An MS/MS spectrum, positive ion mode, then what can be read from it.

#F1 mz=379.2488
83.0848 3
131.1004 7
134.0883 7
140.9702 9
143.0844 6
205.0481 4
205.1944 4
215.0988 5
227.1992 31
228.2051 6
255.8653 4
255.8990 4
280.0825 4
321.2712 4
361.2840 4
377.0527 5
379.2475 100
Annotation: Small ions: 83.0848 C6H11+. Formula candidates: C22H35O5+ (score 0.14, explains 35%). Retention 437 s.

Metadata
Sample origin: Homo sapiens
Mass spectrometer: maXis
Study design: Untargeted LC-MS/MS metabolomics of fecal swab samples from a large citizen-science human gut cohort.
Material: feces
Clinical group: healthy
Extract: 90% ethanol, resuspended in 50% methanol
Data set: AmericanGut3K dataset
Repository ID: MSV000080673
